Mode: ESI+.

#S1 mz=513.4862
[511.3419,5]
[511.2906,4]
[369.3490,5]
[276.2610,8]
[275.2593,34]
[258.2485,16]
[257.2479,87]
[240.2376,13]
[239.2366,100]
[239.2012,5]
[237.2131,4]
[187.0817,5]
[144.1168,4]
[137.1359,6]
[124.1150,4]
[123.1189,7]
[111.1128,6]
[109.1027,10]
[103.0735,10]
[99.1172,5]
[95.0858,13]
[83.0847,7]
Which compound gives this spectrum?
Composition C32H65O4+; not identified further. This scan alone may not settle the call. (p = 0.95). Retention time: 10.3 min.
Peak formulas, by exact mass: 83.0847: C6H11+; 95.0858: C7H11+; 99.1172: C7H15+; 239.2366: C16H31O+; 257.2479: C16H33O2+

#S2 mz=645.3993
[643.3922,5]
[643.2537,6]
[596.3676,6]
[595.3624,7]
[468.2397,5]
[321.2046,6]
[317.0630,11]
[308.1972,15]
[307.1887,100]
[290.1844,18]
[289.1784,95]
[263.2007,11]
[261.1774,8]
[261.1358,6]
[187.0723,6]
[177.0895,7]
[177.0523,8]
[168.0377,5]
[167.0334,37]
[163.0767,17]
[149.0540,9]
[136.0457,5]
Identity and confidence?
Tentative composition C37H57O9+. (p = 0.79). Retention time: 10.2 min.
Peak formulas, by exact mass: 167.0334: C8H7O4+; 263.2007: C17H27O2+; 289.1784: C18H25O3+; 307.1887: C18H27O4+; 308.1972: C18H28O4+•; 321.2046: C19H29O4+; 595.3624: C36H51O7+

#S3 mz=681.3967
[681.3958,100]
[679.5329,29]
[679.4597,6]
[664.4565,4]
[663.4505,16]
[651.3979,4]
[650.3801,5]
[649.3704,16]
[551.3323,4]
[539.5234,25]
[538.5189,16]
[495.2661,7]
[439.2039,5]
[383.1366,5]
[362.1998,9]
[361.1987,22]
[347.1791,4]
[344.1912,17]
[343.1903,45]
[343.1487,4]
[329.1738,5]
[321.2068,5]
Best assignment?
Tentative composition C38H58NaO9+. Retention time: 11.3 min.

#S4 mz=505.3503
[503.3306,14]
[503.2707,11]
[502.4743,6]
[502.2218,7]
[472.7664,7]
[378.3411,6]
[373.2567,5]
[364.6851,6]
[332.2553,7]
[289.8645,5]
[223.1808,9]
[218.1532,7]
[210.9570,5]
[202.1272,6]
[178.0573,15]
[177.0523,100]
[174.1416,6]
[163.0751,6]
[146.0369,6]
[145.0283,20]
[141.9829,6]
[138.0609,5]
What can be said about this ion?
Tentative composition C30H49O6+. Much of the strong signal is not assigned to this ion. Retention time: 10.9 min.

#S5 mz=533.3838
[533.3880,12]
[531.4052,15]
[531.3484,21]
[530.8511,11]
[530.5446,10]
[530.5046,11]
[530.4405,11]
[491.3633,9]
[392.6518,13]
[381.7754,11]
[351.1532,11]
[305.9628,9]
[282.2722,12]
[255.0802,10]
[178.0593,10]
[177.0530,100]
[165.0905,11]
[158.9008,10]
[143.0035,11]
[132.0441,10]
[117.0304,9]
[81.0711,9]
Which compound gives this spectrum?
Tentative composition C32H53O6+. This scan alone may not settle the call. Retention time: 11.6 min.

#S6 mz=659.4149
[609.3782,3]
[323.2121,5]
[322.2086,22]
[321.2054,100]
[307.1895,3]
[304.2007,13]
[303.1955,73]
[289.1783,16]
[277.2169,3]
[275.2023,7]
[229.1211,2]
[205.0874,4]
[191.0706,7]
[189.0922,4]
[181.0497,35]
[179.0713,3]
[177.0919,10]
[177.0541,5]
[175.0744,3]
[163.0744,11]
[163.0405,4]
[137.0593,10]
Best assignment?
Tentative composition C38H59O9+. (p = 0.84). Retention time: 11.3 min.
Peak formulas, by exact mass: 137.0593: C8H9O2+; 163.0744: C10H11O2+; 177.0541: C10H9O3+; 181.0497: C9H9O4+; 191.0706: C11H11O3+; 289.1783: C18H25O3+; 303.1955: C19H27O3+; 321.2054: C19H29O4+

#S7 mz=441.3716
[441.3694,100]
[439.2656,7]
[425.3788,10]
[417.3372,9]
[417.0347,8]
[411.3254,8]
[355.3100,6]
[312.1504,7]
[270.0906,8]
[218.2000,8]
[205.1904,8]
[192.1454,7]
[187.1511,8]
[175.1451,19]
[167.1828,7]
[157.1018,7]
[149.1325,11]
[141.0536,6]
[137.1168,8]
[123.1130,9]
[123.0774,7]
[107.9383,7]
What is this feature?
Tentative composition C30H49O2+. Retention time: 11.1 min.

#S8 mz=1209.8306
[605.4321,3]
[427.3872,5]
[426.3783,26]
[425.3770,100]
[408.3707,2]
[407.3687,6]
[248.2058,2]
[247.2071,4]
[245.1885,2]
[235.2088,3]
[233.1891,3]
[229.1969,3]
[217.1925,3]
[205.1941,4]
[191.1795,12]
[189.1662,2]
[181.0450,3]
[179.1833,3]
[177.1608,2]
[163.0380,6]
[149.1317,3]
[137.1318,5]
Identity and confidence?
Ion C78H113O10+, likely [2M+H]+ of C39H56O5; structure open. Another ion of the same compound would help confirm this. (p = 0.87). Retention time: 10.1 min.
Peak formulas, by exact mass: 137.1318: C10H17+; 163.0380: C9H7O3+; 191.1795: C14H23+; 425.3770: C30H49O+

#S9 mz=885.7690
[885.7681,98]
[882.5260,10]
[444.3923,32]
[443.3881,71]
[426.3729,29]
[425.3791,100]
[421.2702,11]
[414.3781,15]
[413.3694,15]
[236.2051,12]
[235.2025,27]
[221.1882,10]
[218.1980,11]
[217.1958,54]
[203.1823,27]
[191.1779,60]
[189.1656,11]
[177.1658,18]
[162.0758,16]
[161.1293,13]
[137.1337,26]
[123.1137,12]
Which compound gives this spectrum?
Composition C60H101O4+; not identified further. Retention time: 9.5 min.

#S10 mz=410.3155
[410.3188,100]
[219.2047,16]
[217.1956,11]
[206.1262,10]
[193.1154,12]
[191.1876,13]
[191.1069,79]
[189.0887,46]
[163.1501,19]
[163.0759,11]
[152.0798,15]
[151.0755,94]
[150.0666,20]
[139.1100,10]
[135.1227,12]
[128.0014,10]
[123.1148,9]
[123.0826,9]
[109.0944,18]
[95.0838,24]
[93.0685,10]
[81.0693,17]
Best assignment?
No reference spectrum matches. Formula: undetermined. Fragments with one fitting formula: 151.0755 C9H11O2+, 81.0693 C6H9+. Retention time: 11.8 min.

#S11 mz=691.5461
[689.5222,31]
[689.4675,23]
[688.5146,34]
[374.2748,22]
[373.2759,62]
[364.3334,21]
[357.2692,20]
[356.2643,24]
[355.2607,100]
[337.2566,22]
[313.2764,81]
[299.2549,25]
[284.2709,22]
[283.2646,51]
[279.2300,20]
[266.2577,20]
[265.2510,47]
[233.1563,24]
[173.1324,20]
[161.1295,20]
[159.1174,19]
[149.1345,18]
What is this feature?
Tentative composition C42H75O7+. This scan alone may not settle the call. Retention time: 11.2 min.

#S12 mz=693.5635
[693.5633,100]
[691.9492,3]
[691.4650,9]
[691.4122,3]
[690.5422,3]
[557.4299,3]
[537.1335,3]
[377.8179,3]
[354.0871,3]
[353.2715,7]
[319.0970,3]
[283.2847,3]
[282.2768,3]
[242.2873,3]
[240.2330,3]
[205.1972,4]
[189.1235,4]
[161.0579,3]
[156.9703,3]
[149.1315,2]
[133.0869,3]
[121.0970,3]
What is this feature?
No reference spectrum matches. Formula: undetermined. Fragments with one fitting formula: 149.1315 C11H17+, 121.0970 C4H13N2O2+. Retention time: 10.0 min.

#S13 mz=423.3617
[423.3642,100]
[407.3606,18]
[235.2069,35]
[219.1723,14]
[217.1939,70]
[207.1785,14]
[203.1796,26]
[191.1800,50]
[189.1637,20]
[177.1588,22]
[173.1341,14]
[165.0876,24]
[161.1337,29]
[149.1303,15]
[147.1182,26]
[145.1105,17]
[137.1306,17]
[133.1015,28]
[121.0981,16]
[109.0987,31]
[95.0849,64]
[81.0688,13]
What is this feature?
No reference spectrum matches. Formula: undetermined. Fragments with one fitting formula: 133.1015 C10H13+, 95.0849 C7H11+. Retention time: 10.1 min.

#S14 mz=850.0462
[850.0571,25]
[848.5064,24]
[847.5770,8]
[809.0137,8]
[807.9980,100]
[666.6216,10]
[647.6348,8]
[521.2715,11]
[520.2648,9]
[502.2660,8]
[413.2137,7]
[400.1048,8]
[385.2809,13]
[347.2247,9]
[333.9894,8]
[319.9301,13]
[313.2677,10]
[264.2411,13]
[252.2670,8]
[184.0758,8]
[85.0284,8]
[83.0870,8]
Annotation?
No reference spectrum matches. Formula: undetermined. Losses from the precursor: C3H6 to 807.9980. Fragments with one fitting formula: 85.0284 C4H5O2+. Retention time: 11.0 min.

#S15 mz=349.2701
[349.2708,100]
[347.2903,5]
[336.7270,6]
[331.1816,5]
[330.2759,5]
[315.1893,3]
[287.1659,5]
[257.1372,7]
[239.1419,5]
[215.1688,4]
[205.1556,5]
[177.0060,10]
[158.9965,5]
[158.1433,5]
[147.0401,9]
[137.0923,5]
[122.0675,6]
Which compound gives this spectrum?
Composition C20H38NaO3+; not identified further. Another ion of the same compound would help confirm this. Retention time: 10.7 min.

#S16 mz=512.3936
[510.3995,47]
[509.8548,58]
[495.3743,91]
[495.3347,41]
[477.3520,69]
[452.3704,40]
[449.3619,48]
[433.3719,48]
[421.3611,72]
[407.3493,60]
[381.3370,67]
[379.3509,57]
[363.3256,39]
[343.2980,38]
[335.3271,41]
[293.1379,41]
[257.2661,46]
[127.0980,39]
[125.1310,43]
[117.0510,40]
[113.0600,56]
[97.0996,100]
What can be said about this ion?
Tentative composition C29H54NO6+. This scan alone may not settle the call. Retention time: 11.6 min.

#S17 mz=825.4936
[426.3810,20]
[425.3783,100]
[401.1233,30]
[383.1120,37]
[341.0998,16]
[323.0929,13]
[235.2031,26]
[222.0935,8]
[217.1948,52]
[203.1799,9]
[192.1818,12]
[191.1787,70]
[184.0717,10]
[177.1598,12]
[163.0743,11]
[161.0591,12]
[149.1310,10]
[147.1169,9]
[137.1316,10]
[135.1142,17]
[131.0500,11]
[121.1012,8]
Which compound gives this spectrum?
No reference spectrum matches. Formula: undetermined. Fragments with one fitting formula: 147.1169 C11H15+, 137.1316 C10H17+, 121.1012 C9H13+. Retention time: 11.5 min.

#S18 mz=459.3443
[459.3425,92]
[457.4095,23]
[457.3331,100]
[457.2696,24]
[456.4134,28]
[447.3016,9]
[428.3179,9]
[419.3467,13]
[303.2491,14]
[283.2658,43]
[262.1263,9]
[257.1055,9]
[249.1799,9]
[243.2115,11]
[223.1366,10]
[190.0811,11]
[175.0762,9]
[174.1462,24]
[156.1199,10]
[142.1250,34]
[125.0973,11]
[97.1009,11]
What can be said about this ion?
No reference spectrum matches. Formula: undetermined. Fragments with one fitting formula: 97.1009 C7H13+. Retention time: 12.1 min.

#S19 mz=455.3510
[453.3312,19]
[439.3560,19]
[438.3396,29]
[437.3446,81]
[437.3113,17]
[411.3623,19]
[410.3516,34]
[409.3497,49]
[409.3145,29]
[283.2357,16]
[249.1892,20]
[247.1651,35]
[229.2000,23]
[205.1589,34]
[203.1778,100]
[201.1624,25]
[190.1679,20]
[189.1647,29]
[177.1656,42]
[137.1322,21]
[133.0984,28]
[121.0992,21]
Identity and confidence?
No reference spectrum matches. Formula: undetermined. Losses from the precursor: CO2 to 411.3623. Fragments with one fitting formula: 137.1322 C10H17+. Retention time: 10.0 min.

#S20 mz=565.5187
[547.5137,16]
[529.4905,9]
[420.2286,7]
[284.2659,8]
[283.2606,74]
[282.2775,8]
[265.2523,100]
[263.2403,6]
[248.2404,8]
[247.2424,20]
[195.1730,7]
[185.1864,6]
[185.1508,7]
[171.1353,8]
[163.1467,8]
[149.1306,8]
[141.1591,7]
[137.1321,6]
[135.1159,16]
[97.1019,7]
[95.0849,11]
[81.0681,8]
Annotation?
Composition C36H69O4+; not identified further. This scan alone may not settle the call. (p = 0.97). Retention time: 10.5 min.
Peak formulas, by exact mass: 95.0849: C7H11+; 97.1019: C7H13+; 135.1159: C10H15+; 137.1321: C10H17+; 195.1730: C13H23O+; 247.2424: C18H31+; 265.2523: C18H33O+

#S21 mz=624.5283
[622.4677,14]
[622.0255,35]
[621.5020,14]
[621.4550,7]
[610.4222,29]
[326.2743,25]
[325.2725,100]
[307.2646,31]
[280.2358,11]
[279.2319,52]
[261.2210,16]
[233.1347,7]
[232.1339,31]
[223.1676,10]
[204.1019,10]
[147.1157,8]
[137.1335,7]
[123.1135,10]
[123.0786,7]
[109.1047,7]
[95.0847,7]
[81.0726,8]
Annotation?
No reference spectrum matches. Formula: undetermined. Fragments with one fitting formula: 95.0847 C7H11+. Retention time: 12.1 min.

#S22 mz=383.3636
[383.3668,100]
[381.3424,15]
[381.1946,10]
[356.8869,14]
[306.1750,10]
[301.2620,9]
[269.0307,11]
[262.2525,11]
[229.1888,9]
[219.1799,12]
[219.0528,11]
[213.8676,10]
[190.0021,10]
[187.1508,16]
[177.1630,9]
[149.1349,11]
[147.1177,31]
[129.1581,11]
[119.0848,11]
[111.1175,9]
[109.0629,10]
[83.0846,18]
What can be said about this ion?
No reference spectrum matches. Formula: undetermined. Fragments with one fitting formula: 119.0848 C9H11+. Retention time: 10.9 min.

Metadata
Organism: Mus musculus
Acquired on: maXis
Project: CalTech murine model autism study
Tags: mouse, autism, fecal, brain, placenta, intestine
